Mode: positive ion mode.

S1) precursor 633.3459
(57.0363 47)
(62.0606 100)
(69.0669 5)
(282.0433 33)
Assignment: Composition C40H51NaO3P+; not identified further. This ion alone may not settle the call. Much of the strong signal is not assigned to this ion. Eluted at 195 s.

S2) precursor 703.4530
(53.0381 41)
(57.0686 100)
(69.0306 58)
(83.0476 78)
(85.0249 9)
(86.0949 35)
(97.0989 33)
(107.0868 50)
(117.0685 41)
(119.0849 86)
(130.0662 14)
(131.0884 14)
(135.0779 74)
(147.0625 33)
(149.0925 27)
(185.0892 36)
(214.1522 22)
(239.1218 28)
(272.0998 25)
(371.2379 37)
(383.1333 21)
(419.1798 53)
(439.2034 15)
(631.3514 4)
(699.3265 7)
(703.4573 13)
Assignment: By mass alone: 107.0868 C8H11+, 86.0949 C5H12N+, 57.0686 C4H9+. No formula scored well. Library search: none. Eluted at 196 s.

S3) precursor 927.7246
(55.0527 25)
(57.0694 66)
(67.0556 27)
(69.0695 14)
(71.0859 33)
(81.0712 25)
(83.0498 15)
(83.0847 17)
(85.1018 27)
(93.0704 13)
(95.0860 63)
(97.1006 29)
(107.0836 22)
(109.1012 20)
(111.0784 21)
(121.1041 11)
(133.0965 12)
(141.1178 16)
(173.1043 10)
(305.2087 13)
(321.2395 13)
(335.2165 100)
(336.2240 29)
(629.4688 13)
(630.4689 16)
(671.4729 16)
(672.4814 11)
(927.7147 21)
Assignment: Tentative composition C55H100NaO9+. Eluted at 198 s.
Peak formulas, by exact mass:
  55.0527 C4H7+
  57.0694 C4H9+
  67.0556 C5H7+
  69.0695 C5H9+
  71.0859 C5H11+
  81.0712 C6H9+
  83.0498 C5H7O+
  83.0847 C6H11+
  85.1018 C6H13+
  93.0704 C7H9+
  95.0860 C7H11+
  97.1006 C7H13+
  109.1012 C8H13+
  111.0784 C5H12NaO+
  335.2165 C18H32NaO4+
  629.4688 C37H66NaO6+
  927.7147 precursor

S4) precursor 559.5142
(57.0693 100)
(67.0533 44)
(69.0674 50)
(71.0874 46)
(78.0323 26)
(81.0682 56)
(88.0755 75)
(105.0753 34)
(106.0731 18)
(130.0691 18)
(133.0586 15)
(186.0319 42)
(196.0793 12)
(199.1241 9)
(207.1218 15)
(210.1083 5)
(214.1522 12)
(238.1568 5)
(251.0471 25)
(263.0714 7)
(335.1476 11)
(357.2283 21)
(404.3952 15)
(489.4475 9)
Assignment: Ion C34H68N2NaO2+, likely [M+Na]+ of C34H68N2O2; structure open. This ion alone may not settle the call. (p = 0.89). Eluted at 198 s.
Peak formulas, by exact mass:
  57.0693 C4H9+
  67.0533 C5H7+
  88.0755 C4H10NO+

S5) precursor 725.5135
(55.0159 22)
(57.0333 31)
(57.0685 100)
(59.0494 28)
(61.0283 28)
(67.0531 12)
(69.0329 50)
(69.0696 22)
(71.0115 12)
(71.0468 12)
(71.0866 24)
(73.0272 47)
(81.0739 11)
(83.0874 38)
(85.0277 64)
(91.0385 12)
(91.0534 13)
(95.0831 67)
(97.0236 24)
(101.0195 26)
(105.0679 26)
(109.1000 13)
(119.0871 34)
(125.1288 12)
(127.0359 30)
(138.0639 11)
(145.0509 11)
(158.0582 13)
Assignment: By mass alone: 91.0385 C3H7O3+, 73.0272 C3H5O2+, 71.0866 C5H11+, 71.0115 C3H3O2+, 69.0696 C5H9+, 61.0283 C2H5O2+, 59.0494 C3H7O+, 57.0685 C4H9+, 57.0333 C3H5O+. Formula candidates: C39H74NaO10+ 0.13. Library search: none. Eluted at 200 s.

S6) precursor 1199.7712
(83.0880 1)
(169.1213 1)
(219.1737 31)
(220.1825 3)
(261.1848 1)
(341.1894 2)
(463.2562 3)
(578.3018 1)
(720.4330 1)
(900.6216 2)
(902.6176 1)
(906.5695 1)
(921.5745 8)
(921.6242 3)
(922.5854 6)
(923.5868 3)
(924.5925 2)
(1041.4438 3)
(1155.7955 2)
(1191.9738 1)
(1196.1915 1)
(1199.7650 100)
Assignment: [M+Na]+ of C73H108O12, probably Antioxidant 1010, CC(C)(C)c1cc(CCC(=O)OCC(COC(=O)CCc2cc(C(C)(C)C)c(O)c(C(C)(C)C)c2)(COC(=O)CCc2cc(C(C)(C)C)c(O)c(C(C)(C)C)c2)COC(=O)CCc2cc(C(C)(C)C)c(O)c(C(C)(C)C)c2)cc(C(C)(C)C)c1O. Likely class: Carboxylic acids and derivatives. (p = 0.85). Eluted at 202 s.
Peak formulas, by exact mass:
  169.1213 C10H17O2+
  219.1737 C15H23O+ (piece *Cc1cc(C(C)(C)C)c(O)c(C(C)(C)C)c1)
  1199.7650 precursor
Chance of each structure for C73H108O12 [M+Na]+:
  Antioxidant 1010, CC(C)(C)c1cc(CCC(=O)OCC(COC(=O)CCc2cc(C(C)(C)C)c(O)c(C(C)(C)C)c2)(COC(=O)CCc2cc(C(C)(C)C)c(O)c(C(C)(C)C)c2)COC(=O)CCc2cc(C(C)(C)C)c(O)c(C(C)(C)C)c2)cc(C(C)(C)C)c1O, p=0.85
  something else, p=0.15

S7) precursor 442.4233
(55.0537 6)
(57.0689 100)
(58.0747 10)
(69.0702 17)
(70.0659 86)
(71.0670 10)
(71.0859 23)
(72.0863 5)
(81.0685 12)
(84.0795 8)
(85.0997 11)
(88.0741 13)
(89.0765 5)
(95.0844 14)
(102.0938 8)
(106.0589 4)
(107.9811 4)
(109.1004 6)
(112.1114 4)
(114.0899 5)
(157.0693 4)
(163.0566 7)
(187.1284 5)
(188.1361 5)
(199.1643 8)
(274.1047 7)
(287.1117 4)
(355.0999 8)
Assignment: Formula candidates: C27H56NO3+ 0.79. Top candidate: [M+H]+ of C27H55NO3. Under C27H56NO3+: assigned ions: 114.0899 C6H12NO+, 112.1114 C7H14N+, 109.1004 C8H13+, 95.0844 C7H11+, 88.0741 C4H10NO+, 85.0997 C6H13+, 84.0795 C5H10N+, 81.0685 C6H9+, 71.0859 C5H11+, 70.0659 C4H8N+, 69.0702 C5H9+, 57.0689 C4H9+, 55.0537 C4H7+. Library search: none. Eluted at 202 s.

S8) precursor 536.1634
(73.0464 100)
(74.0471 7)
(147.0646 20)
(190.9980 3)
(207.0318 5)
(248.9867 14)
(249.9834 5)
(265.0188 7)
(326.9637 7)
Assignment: Reads as siloxane background ion. (p = 0.95). Eluted at 204 s.

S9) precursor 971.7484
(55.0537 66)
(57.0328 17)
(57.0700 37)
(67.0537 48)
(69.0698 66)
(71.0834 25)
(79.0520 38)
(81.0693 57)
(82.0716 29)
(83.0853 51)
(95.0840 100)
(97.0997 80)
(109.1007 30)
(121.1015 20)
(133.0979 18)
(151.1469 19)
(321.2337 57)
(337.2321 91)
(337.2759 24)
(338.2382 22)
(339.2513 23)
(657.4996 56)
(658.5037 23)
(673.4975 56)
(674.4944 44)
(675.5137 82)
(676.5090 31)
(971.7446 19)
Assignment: Tentative composition C57H104NaO10+. Eluted at 206 s.
Peak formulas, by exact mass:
  55.0537 C4H7+
  57.0328 C3H5O+
  57.0700 C4H9+
  67.0537 C5H7+
  69.0698 C5H9+
  81.0693 C6H9+
  83.0853 C6H11+
  97.0997 C7H13+
  109.1007 C8H13+
  121.1015 C9H13+
  337.2321 C18H34NaO4+
  337.2759 C21H37O3+
  657.4996 C39H70NaO6+
  971.7446 precursor

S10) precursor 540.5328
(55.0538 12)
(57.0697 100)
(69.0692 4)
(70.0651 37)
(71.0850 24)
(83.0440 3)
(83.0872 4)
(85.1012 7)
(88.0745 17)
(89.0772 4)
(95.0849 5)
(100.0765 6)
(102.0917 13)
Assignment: Formula candidates: C34H70NO3+ 0.72. Top candidate: [M+H]+ of C34H69NO3. Under C34H70NO3+: assigned ions: 102.0917 C5H12NO+, 100.0765 C5H10NO+, 95.0849 C7H11+, 88.0745 C4H10NO+, 85.1012 C6H13+, 71.0850 C5H11+, 70.0651 C4H8N+, 69.0692 C5H9+, 57.0697 C4H9+, 55.0538 C4H7+. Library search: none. Eluted at 206 s.

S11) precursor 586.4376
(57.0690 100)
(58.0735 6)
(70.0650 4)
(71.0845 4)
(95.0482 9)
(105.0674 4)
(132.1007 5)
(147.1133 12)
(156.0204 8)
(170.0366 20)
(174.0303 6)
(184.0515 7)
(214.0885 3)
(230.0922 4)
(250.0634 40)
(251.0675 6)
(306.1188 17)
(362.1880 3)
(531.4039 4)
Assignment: Tentative composition C36H61NO3P+. Likely class: Benzene and substituted derivatives. (p = 0.54). Eluted at 210 s.
Peak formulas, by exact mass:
  57.0690 C4H9+
  70.0650 C4H8N+
  174.0303 C6H9NO3P+
  230.0922 C10H17NO3P+

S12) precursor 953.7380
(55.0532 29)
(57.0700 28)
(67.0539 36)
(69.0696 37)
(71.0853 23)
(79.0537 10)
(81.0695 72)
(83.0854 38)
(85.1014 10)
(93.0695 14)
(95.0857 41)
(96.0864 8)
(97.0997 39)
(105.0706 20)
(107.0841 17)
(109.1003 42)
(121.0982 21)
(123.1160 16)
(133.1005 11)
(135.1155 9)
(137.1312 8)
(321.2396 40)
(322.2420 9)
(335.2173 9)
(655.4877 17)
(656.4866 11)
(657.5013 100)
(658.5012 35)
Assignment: Tentative composition C57H102NaO9+. This ion alone may not settle the call. (p = 0.89). Eluted at 211 s.
Peak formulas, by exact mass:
  55.0532 C4H7+
  57.0700 C4H9+
  67.0539 C5H7+
  69.0696 C5H9+
  71.0853 C5H11+
  79.0537 C6H7+
  81.0695 C6H9+
  83.0854 C6H11+
  85.1014 C6H13+
  93.0695 C7H9+
  95.0857 C7H11+
  97.0997 C7H13+
  105.0706 C8H9+
  109.1003 C8H13+
  123.1160 C9H15+
  133.1005 C10H13+

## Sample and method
Species: Antarctic bacteria
Mass spectrometer: Agilent QTOF
Preparation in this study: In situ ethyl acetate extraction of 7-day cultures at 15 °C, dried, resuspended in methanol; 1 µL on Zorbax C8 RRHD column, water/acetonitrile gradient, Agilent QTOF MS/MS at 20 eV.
Medium: M2
Treatment: lipopolysaccharide (LPS)
Data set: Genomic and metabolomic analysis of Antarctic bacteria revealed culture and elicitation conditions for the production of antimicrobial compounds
